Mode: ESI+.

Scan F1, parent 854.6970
184.0361: 100 <C4H11NO5P+>
184.9977: 2
592.4552: 3
671.6267: 3
793.6258: 1
794.6238: 11
795.5925: 18
824.8853: 1
836.3940: 2
837.5892: 2
Result: Best ion formula, uncertain: C50H97NO7P+. A better scan would help confirm this. Elutes at 24.1 min.

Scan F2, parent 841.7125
184.0161: 100 <C7H7NO3P+>
657.7213: 1
717.7773: 3
780.7496: 4
781.7025: 22
782.6785: 11 <C47H93NO5P+ (C2H5NO lost)>
811.9957: 2
812.7408: 1
823.7550: 30
Result: Likely the lipid SM 44:2;O2 (C49H97N2O6P, [M+H]+). A better scan would help confirm this. Elutes at 24.1 min.

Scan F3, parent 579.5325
95.0853: 36 <C7H11+>
96.0885: 2
97.1009: 15 <C7H13+>
98.1042: 1
99.0802: 1
109.1010: 27 <C8H13+>
110.1043: 2
111.1167: 8 <C8H15+>
112.1200: 1
123.1168: 18 <C9H15+>
124.1201: 1
125.1324: 3 <C9H17+>
137.1325: 9 <C10H17+>
138.1359: 1
139.1482: 1
151.1482: 4 <C11H19+>
165.1637: 2 <C12H21+>
179.1794: 1
193.1953: 1
221.2267: 3 <C16H29+>
239.2370: 15 <C16H31O+>
240.2404: 2
249.2579: 2 <C18H33+>
250.2610: 1
267.2682: 9 <C18H35O+>
268.2719: 2
579.5347: 100 <precursor>
Result: Best ion formula, uncertain: C37H71O4+. Elutes at 24.1 min.

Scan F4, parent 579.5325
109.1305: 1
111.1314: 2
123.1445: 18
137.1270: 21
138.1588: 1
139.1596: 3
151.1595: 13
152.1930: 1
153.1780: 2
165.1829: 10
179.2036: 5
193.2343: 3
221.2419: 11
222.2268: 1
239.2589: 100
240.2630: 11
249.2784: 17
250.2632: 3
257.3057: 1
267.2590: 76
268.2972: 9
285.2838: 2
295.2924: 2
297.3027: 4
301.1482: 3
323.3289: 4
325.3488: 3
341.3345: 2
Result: Composition C37H71O4+; not identified further. A better scan would help confirm this. Much of the strong signal is not assigned to this ion. Elutes at 24.1 min.

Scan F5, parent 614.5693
93.0692: 5 <C7H9+>
95.0852: 6 <C7H11+>
95.9090: 3
97.1009: 5 <C7H13+>
98.9570: 3
107.0855: 3
120.9546: 3
121.1007: 8 <C9H13+>
123.1163: 5 <C9H15+>
133.0855: 16
135.1160: 7 <C10H15+>
227.2002: 5 <C14H27O2+>
251.7697: 3
264.2681: 100 <C18H34N+>
265.2700: 6
318.7155: 4
326.1039: 9
368.3872: 18 <C24H50NO+>
392.3882: 66
433.7484: 3
454.8701: 3
596.3958: 14
597.3987: 7
Result: Best ion formula, uncertain: C37H76NO5+. Elutes at 24.1 min.

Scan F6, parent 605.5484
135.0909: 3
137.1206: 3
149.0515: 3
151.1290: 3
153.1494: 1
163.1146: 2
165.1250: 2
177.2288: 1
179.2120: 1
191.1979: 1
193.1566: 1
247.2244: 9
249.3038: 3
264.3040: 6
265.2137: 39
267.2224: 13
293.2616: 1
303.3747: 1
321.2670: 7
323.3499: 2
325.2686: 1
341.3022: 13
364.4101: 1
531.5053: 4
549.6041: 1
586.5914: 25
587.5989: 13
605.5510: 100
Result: Composition C39H73O4+; not identified further. A better scan would help confirm this. Elutes at 24.2 min.

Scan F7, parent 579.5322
93.0688: 1
95.0851: 46 <C7H11+>
97.1008: 19 <C7H13+>
99.0800: 1
99.1170: 1
109.1009: 33 <C8H13+>
111.1166: 10 <C8H15+>
123.1166: 23 <C9H15+>
125.1323: 3 <C9H17+>
137.1323: 9 <C10H17+>
139.1469: 1
151.1480: 4 <C11H19+>
165.1639: 2 <C12H21+>
179.1785: 1
193.1943: 1
221.2256: 3 <C16H29+>
239.2365: 14 <C16H31O+>
249.2576: 3 <C18H33+>
267.2677: 8 <C18H35O+>
318.7921: 1
579.5336: 100 <precursor>
Result: Best ion formula, uncertain: C37H71O4+. Elutes at 24.3 min.

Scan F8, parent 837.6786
146.9815: 10 <C2H5NaO4P+>
614.6221: 2
632.6337: 2
654.6144: 100
778.6066: 44 <C44H86NNaO6P+ (C3H9N lost)>
837.6845: 13 <precursor>
Result: Likely the lipid SM 42:1;O2 (C47H95N2O6P, [M+Na]+). Elutes at 24.3 min.

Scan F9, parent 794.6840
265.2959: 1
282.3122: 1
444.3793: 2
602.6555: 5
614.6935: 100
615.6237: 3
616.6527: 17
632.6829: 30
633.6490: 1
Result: Composition C48H92NO7+; not identified further. A better scan would help confirm this. Elutes at 24.4 min.

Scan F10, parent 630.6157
252.2683: 12 <C17H34N+>
264.2681: 100 <C18H34N+>
282.2788: 20 <C18H36NO+>
612.6071: 3
630.6170: 2 <precursor>
Result: A weak lead: Cer 42:2;O2, C42H81NO3, [M+H-H2O]+. Elutes at 24.4 min.

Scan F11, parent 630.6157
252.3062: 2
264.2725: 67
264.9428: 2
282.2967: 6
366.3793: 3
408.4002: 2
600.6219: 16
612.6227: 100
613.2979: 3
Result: Composition C42H80NO2+; not identified further. A better scan would help confirm this. Much of the strong signal is not assigned to this ion. Elutes at 24.4 min.

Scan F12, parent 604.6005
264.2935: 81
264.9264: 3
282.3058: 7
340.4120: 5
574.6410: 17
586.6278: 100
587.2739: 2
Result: Likely inorganic or metal-containing ion. Elutes at 24.4 min.

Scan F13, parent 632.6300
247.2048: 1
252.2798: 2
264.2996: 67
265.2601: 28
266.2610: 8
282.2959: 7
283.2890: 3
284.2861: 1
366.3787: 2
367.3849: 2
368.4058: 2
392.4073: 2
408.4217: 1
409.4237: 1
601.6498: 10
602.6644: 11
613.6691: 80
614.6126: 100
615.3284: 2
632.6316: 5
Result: Likely inorganic or metal-containing ion. Elutes at 24.4 min.

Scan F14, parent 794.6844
264.2757: 51
368.3939: 3
444.3975: 1
493.4554: 1
495.4395: 1
602.6420: 4
614.6348: 100
616.6678: 16
632.6721: 28 <C43H86NO+>
669.6931: 10
670.6968: 4
Result: Ion C48H92NO7+, likely [M+H-H2O]+ of C48H93NO8; structure open. Class: Sphingolipids. A better scan would help confirm this. Elutes at 24.5 min.

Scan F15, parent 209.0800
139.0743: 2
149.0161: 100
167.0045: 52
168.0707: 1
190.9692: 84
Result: Best ion formula, uncertain: C11H13O4+. Much of the strong signal is not assigned to this ion. Elutes at 24.5 min.

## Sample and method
Instrument: LTQ Velos ETD
Run type: pooled QC
Method: LC-MS/MS lipidomics positive mode
Title: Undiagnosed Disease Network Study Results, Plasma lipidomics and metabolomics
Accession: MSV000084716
